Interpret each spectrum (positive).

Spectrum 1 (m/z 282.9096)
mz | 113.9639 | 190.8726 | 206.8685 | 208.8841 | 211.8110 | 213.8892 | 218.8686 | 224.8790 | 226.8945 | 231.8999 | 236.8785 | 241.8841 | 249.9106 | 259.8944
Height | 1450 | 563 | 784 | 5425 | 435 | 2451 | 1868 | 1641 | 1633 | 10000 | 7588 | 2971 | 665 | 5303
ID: Reads as inorganic or metal-containing ion. (p = 0.80). Eluted at 327 s.

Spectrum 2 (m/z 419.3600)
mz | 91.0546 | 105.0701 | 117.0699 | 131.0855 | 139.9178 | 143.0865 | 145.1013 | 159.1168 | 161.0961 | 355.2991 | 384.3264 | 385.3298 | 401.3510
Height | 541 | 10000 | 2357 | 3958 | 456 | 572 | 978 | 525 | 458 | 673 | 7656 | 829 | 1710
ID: Losses from the precursor: H2O to 401.3510. Small ions: 159.1168 C12H15+, 145.1013 C11H13+, 131.0855 C10H11+, 117.0699 C9H9+, 105.0701 C8H9+, 91.0546 C7H7+. Formula: undetermined. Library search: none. Eluted at 327 s.

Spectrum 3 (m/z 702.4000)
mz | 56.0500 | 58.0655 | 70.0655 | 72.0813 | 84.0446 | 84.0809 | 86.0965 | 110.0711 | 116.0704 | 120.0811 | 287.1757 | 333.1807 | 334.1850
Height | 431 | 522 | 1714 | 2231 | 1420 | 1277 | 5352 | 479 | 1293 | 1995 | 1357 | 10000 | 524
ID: Small ions: 120.0811 C8H10N+, 116.0704 C5H10NO2+, 86.0965 C5H12N+, 84.0809 C5H10N+, 84.0446 C4H6NO+, 72.0813 C4H10N+, 70.0655 C4H8N+, 58.0655 C3H8N+. Often a marker: 120.0811 (phenylalanine immonium), 86.0965 (leucine or isoleucine immonium), 70.0655 (proline immonium); isomers are possible. Formula: undetermined. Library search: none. Eluted at 331 s.

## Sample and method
Sample origin: Mus musculus
Mass spectrometer: Q Exactive
Extract: methanol-water (1:1)
Method: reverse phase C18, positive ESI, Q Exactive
Data set: ABX 3D Mouse Plates 1-16
Tags: 3DMouse
Repository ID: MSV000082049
